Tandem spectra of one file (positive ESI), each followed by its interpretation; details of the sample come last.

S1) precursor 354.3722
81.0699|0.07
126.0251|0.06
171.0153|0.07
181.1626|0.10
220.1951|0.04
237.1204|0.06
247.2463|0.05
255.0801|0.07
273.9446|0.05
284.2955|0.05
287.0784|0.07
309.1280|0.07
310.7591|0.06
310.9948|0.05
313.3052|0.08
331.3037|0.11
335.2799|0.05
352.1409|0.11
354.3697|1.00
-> Ion formula probably C23H48NO+. A better scan would help confirm this. Eluted at 6.2 min.

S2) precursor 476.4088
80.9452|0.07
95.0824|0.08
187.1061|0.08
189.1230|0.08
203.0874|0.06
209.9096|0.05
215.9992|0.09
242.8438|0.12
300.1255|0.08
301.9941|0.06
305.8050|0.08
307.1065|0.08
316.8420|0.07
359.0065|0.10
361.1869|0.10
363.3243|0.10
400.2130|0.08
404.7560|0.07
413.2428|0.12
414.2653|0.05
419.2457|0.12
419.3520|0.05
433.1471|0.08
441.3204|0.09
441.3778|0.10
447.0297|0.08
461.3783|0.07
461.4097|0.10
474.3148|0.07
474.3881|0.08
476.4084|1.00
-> Composition C28H55NNaO3+; not identified further. Another ion of the same compound would help confirm this. Eluted at 5.9 min.

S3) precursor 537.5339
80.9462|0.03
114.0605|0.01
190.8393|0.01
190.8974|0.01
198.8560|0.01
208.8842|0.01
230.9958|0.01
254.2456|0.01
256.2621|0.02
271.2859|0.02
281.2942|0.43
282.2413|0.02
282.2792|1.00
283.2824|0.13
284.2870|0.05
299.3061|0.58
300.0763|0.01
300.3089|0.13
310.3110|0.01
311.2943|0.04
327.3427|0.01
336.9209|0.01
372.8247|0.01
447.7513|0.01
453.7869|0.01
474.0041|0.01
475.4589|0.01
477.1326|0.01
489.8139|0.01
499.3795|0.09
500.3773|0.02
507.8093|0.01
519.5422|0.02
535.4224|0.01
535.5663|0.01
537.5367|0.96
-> Assigned ions: 299.3061 C18H39N2O+, 282.2792 C18H36NO+, 281.2942 C18H37N2+. Tentatively N-[2-(hexadecanoylamino)ethyl]hexadecanamide, CCCCCCCCCCCCCCCC(=O)NCCNC(=O)CCCCCCCCCCCCCCC or a related isomer (C34H68N2O2, [M+H]+). Confidence 0.66. Eluted at 6.2 min.
Ranked candidates for C34H68N2O2 [M+H]+: 0.66 N-[2-(hexadecanoylamino)ethyl]hexadecanamide, CCCCCCCCCCCCCCCC(=O)NCCNC(=O)CCCCCCCCCCCCCCC; 0.34 other

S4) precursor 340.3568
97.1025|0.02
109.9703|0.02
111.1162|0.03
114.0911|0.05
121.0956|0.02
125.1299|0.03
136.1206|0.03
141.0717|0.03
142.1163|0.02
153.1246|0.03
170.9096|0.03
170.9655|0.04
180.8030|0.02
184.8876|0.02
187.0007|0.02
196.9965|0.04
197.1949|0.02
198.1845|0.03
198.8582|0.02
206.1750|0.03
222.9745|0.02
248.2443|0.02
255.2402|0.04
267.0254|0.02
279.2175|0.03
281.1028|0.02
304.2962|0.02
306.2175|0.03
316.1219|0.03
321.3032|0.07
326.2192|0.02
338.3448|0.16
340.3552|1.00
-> Ion formula probably C22H46NO+. A better scan would help confirm this. Eluted at 6.3 min.

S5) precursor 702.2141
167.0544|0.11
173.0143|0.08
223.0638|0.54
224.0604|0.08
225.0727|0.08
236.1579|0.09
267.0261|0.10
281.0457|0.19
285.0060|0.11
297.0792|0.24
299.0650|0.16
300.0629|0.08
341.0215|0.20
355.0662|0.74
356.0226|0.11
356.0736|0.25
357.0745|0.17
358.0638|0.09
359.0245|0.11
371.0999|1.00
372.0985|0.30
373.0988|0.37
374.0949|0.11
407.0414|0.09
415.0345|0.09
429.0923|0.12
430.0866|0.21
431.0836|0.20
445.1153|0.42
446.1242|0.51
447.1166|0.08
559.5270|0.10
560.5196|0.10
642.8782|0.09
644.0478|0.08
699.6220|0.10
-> Reads as siloxane background ion. Confidence 0.95. Eluted at 6.1 min.

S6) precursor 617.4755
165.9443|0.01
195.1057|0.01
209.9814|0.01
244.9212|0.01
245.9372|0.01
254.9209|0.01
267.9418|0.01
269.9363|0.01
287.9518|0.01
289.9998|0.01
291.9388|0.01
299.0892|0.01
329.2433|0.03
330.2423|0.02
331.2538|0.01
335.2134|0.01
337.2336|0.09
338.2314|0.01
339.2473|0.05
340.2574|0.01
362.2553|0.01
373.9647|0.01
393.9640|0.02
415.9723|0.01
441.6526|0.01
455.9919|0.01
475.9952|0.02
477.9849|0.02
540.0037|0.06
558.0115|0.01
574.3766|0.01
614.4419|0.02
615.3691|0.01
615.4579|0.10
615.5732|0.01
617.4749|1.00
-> Ion formula probably C36H66NaO6+. A better scan would help confirm this. Eluted at 5.8 min.

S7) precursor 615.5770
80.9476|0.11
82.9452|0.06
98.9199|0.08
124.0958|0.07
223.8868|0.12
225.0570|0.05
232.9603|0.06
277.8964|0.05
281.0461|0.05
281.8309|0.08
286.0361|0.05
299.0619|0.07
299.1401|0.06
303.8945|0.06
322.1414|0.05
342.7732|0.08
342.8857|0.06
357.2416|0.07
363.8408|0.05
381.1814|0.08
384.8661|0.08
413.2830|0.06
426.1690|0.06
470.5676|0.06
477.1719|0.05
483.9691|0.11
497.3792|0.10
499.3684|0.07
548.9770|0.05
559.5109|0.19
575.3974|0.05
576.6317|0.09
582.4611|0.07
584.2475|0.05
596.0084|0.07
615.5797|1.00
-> Ion formula probably C38H76N2NaO2+. Another ion of the same compound would help confirm this. Eluted at 6.3 min.

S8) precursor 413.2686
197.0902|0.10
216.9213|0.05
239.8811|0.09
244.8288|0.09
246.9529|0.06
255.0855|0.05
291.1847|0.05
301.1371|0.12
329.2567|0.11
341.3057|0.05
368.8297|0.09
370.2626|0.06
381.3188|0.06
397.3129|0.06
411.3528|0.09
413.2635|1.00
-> Ion formula probably C24H38NaO4+. A better scan would help confirm this. Eluted at 5.9 min.

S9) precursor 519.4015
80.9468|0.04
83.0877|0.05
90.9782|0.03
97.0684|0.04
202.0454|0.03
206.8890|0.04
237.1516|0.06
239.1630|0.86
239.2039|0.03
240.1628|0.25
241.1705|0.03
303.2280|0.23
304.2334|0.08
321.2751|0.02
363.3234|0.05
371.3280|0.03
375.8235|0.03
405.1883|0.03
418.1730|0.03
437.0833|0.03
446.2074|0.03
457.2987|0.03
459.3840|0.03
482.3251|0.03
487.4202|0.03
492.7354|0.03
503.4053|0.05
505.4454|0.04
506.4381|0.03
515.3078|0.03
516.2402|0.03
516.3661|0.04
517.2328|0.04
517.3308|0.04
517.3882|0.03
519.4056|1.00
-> Ion formula probably C32H55O5+. A better scan would help confirm this. Confidence 0.74. Eluted at 5.8 min.

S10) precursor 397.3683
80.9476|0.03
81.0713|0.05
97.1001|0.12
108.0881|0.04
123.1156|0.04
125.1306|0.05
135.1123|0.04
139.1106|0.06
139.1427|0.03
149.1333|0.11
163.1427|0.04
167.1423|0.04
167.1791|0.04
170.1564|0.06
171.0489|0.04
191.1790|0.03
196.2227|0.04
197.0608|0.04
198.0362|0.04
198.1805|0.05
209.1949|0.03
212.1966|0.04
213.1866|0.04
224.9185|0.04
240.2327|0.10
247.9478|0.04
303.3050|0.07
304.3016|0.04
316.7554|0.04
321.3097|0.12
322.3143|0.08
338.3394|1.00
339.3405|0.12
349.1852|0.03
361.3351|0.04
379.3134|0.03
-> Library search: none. No formula scored well. Small ions: 149.1333 C11H17+, 97.1001 C7H13+. Eluted at 5.9 min.

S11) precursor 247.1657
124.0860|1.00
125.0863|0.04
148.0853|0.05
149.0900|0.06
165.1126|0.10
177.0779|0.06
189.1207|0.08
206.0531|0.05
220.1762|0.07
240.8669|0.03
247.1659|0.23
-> Ion formula probably C12H19N6+. A better scan would help confirm this. Confidence 0.89. Eluted at 6.1 min.

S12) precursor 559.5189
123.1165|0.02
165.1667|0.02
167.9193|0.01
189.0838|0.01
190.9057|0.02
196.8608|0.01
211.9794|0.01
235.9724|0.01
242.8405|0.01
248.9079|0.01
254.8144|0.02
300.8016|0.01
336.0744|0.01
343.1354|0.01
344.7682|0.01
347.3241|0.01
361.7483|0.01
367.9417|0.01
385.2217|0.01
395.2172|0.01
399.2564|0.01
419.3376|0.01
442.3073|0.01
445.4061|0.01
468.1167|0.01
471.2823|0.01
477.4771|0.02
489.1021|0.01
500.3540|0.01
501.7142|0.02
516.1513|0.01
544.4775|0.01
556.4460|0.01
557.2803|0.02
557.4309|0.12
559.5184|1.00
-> Ion formula probably C34H68N2NaO2+. Another ion of the same compound would help confirm this. Eluted at 6.0 min.

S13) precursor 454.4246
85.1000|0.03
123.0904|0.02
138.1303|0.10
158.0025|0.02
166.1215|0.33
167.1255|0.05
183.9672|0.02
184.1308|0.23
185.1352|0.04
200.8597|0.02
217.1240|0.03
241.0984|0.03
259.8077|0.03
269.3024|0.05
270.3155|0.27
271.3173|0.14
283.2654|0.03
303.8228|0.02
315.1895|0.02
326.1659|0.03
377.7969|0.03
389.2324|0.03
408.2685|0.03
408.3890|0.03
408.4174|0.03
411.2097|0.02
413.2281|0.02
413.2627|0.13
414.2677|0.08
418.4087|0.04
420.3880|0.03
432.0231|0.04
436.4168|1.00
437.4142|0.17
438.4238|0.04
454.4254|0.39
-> Composition C28H56NO3+; not identified further. A better scan would help confirm this. Confidence 0.92. Eluted at 5.9 min.

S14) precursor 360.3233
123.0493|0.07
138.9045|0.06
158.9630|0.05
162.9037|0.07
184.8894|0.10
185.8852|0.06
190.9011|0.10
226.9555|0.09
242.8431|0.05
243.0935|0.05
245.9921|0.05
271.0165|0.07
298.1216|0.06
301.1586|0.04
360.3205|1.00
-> Composition C22H43NNaO+; not identified further. Another ion of the same compound would help confirm this. Eluted at 6.0 min.

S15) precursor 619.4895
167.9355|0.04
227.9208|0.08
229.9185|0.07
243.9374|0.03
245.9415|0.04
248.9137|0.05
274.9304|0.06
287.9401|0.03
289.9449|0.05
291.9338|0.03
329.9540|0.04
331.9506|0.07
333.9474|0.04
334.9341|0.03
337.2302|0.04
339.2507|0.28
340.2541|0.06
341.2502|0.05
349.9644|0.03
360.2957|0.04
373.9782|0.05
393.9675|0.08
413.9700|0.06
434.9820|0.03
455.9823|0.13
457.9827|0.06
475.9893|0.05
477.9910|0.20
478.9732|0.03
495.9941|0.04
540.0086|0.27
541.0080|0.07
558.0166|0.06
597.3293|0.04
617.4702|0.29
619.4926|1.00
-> Ion formula probably C38H67O6+. A better scan would help confirm this. Eluted at 5.9 min.

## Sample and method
Source: Homo sapiens
Instrument: maXis
Study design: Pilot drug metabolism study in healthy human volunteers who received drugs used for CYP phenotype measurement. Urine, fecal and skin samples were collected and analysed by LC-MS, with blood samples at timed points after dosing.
Project: DrugMetabolism
Repository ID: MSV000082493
